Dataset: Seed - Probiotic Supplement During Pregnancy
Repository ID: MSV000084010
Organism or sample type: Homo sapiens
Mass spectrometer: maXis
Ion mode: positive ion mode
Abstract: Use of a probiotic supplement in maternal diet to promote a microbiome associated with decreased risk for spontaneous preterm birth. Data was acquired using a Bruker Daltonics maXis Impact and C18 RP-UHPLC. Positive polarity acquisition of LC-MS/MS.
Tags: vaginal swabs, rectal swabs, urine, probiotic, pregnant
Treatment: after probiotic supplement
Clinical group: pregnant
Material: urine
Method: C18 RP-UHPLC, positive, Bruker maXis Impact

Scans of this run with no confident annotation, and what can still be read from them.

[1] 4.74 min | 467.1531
[107.085 4] / [183.118 4] / [209.131 4] / [211.126 4] / [227.144 4] / [251.129 5] / [273.109 5] "C14H18NaO4+" / [291.120 100] "C14H20NaO5+" / [292.125 16] / [319.239 5] / [337.249 7] / [406.176 3] / [412.283 11] / [430.300 4]
Annotation: C20H28NaO11+; most likely C20H28O11 as [M+Na]+. No structure assigned. Confidence 0.85.

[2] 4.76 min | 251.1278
[98.986 5] / [121.029 4] / [135.043 34] "C8H7O2+" / [136.047 5] / [139.038 37] "C7H7O3+" / [153.054 54] "C8H9O3+" / [154.057 5] / [155.061 4] / [209.117 100] "C12H17O3+" / [210.119 18]
Annotation: C14H19O4+; most likely C14H18O4 as [M+H]+. No structure assigned. Confidence 0.79.

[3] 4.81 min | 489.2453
[157.012 8] "C6H5O5+" / [163.000 11] "C6H4NaO4+" / [173.128 6] / [181.008 11] / [199.021 100] "C6H8NaO6+" / [200.025 6] / [217.033 26] "C8H9O7+" / [221.000 8] / [255.212 7] / [313.214 64] "C19H30NaO2+" / [314.217 12] / [331.227 31] "C21H31O3+" / [332.223 7] / [489.245 51] "C25H38NaO8+ precursor"
Annotation: Likely Androsterone glucuronide, CC12CCC3C(CCC4CC(OC5OC(C(=O)O)C(O)C(O)C5O)CCC43C)C1CCC2=O or a close isomer (C25H38O8, [M+Na]+). Likely class: Steroids and steroid derivatives. Confidence 0.89.
Ranked candidates for C25H38O8 [M+Na]+: Androsterone glucuronide, CC12CCC3C(CCC4CC(OC5OC(C(=O)O)C(O)C(O)C5O)CCC43C)C1CCC2=O: 89% | 5alpha-dihydrotestosterone 17-O-(beta-glucuronate), CC12CCC(=O)CC1CCC1C2CCC2(C)C(OC3OC(C(=O)O)C(O)C(O)C3O)CCC12: 5% | none of these: 6%

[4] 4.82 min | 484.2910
[109.100 9] / [141.018 22] "C6H5O4+" / [145.102 17] / [147.117 7] "C11H15+" / [159.117 5] "C12H15+" / [173.132 6] "C13H17+" / [189.166 7] / [199.149 14] / [215.182 11] / [255.210 100] "C19H27+" / [256.214 23] / [273.221 46] "C19H29O+" / [274.225 17] / [291.229 5]
Annotation: Likely Androsterone glucuronide, CC12CCC3C(CCC4CC(OC5OC(C(=O)O)C(O)C(O)C5O)CCC43C)C1CCC2=O or a close isomer (C25H38O8, [M+NH4]+). Likely class: Steroids and steroid derivatives. Another ion of the same compound would help confirm this. Confidence 0.82.

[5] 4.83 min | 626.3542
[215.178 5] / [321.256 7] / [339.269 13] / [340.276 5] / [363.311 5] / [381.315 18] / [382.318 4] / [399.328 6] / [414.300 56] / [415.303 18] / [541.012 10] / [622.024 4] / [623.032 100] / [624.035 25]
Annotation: C32H52NO11+; most likely C32H51NO11 as [M+H]+. No structure assigned. Some main peaks are unassigned, so the spectrum may be mixed.

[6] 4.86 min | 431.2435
[93.068 8] / [117.071 8] / [121.100 9] / [133.101 10] "C10H13+" / [135.116 9] "C10H15+" / [145.101 47] "C11H13+" / [147.116 33] "C11H15+" / [159.116 18] "C12H15+" / [161.132 57] "C12H17+" / [173.135 11] / [199.148 9] "C15H19+" / [255.211 100] "C19H27+" / [256.212 19] / [273.222 7] "C19H29O+"
Annotation: Likely Androsterone glucuronide, CC12CCC3C(CCC4CC(OC5OC(C(=O)O)C(O)C(O)C5O)CCC43C)C1CCC2=O or a close isomer (C25H38O8, [M+H-2H2O]+). Likely class: Steroids and steroid derivatives. Confidence 0.81.
Ranked candidates for C25H38O8 [M+H-2H2O]+: Androsterone glucuronide, CC12CCC3C(CCC4CC(OC5OC(C(=O)O)C(O)C(O)C5O)CCC43C)C1CCC2=O: 81% | 5alpha-dihydrotestosterone 17-O-(beta-glucuronate), CC12CCC(=O)CC1CCC1C2CCC2(C)C(OC3OC(C(=O)O)C(O)C(O)C3O)CCC12: 6% | none of these: 13%

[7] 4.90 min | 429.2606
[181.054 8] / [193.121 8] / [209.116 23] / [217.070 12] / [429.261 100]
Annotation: Best ion formula, uncertain: C24H38NaO5+.

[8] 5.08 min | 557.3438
[95.085 5] "C7H11+" / [109.101 5] "C8H13+" / [121.101 5] "C9H13+" / [135.116 7] "C10H15+" / [141.018 14] "C6H5O4+" / [149.133 12] "C11H17+" / [163.148 7] "C12H19+" / [175.148 14] "C13H19+" / [189.163 12] "C14H21+" / [203.180 14] "C15H23+" / [215.180 5] "C16H23+" / [285.258 100] "C21H33+" / [286.261 23] / [303.268 4] "C21H35O+"
Annotation: C28H49N2O9+; most likely C28H45NO9 as [M+NH4]+. No structure assigned. Likely class: Steroids and steroid derivatives. Confidence 0.76.
Ranked candidates for C28H45NO9 [M+NH4]+: CC(OC1OC(C(=O)O)C(O)C(O)C1O)C1CCC2C3CCC4CC(OC(N)=O)CCC4(C)C3CCC12C (in silico): 7% | CC(OC(N)=O)C1CCC2C3CCC4CC(OC5OC(C(=O)O)C(O)C(O)C5O)CCC4(C)C3CCC12C (in silico): 3% | none of these: 90%

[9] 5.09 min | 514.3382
[95.084 8] "C7H11+" / [135.116 13] "C10H15+" / [141.018 22] "C6H5O4+" / [149.133 19] "C11H17+" / [161.133 8] "C12H17+" / [163.148 9] "C12H19+" / [175.148 28] "C13H19+" / [189.163 19] "C14H21+" / [199.021 22] / [203.178 15] / [215.181 7] / [285.258 100] "C21H33+" / [286.262 28] / [337.235 14]
Annotation: [M+NH4]+ of C27H44O8; a weak lead is Pregnanediol glucuronide, CC(O)C1CCC2C3CCC4CC(OC5OC(C(=O)O)C(O)C(O)C5O)CCC4(C)C3CCC12C or something close to it. Likely class: Steroids and steroid derivatives. Confidence 0.56.
Ranked candidates for C27H44O8 [M+NH4]+: Pregnanediol glucuronide, CC(O)C1CCC2C3CCC4CC(OC5OC(C(=O)O)C(O)C(O)C5O)CCC4(C)C3CCC12C: 56% | CC(O)C1CCC2C3CCC4CC(OC5C(O)OC(C(=O)O)C(O)C5O)CCC4(C)C3CCC12C: 4% | CC1CC2CC(OC3OC(C(=O)O)C(O)C(O)C3O)CCC2(C)C2CCC3(C)C(CCC3(C)O)C12: 3% | CC(OC1OC(C(=O)O)C(O)C(O)C1O)C1CCC2C3CCC4CC(O)CCC4(C)C3CCC12C (in silico): 3% | none of these: 34%

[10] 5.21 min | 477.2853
[95.085 10] "C7H11+" / [135.115 11] / [147.117 20] "C11H15+" / [149.132 14] "C11H17+" / [161.133 20] "C12H17+" / [173.133 17] / [175.148 17] "C13H19+" / [187.149 15] / [201.163 14] "C15H21+" / [257.226 22] "C19H29+" / [283.242 100] "C21H31+" / [284.246 32] / [301.254 41] / [302.256 14]
Annotation: Best ion formula, uncertain: C27H41O7+. Likely class: Steroids and steroid derivatives. Confidence 0.72.

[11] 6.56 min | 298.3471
[85.099 5] / [186.222 58] "C12H28N+" / [298.347 100] "C20H44N+ precursor"
Annotation: Composition C20H44N+; not identified further. Likely class: Organonitrogen compounds. This scan alone may not settle the call. Confidence 0.93.

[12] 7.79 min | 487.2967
[263.045 37] "C13H12O4P+" / [264.051 9] / [319.110 54] "C17H20O4P+" / [320.111 16] / [375.173 100] "C21H28O4P+" / [376.170 29] / [431.234 9] "C25H36O4P+" / [485.108 27]
Annotation: [M+H]+ of C29H43O4P; best candidate, uncertain: CC(C)(C)c1cc2c(c(C(C)(C)C)c1)OP(=O)(O)Oc1c(cc(C(C)(C)C)cc1C(C)(C)C)C2. Likely class: Organic phosphoric acids and derivatives. Confidence 0.58.
Ranked candidates for C29H43O4P [M+H]+: CC(C)(C)c1cc2c(c(C(C)(C)C)c1)OP(=O)(O)Oc1c(cc(C(C)(C)C)cc1C(C)(C)C)C2: 58% | none of these: 42%

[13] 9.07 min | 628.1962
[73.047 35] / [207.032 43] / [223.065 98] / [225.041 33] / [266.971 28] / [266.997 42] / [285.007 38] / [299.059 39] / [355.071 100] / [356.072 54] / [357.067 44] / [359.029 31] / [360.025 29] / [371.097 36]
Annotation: Reads as siloxane background ion. Confidence 0.95.

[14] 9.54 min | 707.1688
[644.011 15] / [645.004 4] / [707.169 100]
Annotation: Reads as siloxane background ion. This scan alone may not settle the call. Confidence 0.93.

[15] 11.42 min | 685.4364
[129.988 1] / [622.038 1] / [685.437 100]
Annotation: Composition C42H63NaO4P+; not identified further. Another ion of the same compound would help confirm this.

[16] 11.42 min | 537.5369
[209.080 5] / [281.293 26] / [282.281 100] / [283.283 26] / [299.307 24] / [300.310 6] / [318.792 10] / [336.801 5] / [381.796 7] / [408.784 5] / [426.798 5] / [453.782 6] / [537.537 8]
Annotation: Composition C34H69N2O2+; not identified further. This scan alone may not settle the call.

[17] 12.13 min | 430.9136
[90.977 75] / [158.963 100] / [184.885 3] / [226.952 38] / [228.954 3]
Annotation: Likely salt cluster ion: C6H6O12Na7+. Confidence 0.84.

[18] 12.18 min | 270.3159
[70.066 2] / [88.078 2] / [100.077 2] / [106.085 2] / [150.936 2] / [167.073 10] / [182.095 10] / [184.206 2] "C12H26N+" / [186.221 35] "C12H28N+" / [187.226 5] / [212.237 2] "C14H30N+" / [254.247 7] / [256.259 2] / [270.315 100] "C18H40N+ precursor"
Annotation: Best ion formula, uncertain: C18H40N+. Likely class: Organonitrogen compounds. Confidence 0.66.

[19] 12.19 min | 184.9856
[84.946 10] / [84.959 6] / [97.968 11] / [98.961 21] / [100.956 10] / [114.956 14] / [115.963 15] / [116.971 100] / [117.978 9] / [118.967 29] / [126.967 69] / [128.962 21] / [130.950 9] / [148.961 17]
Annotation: Reads as inorganic or metal-containing ion. Confidence 0.80.
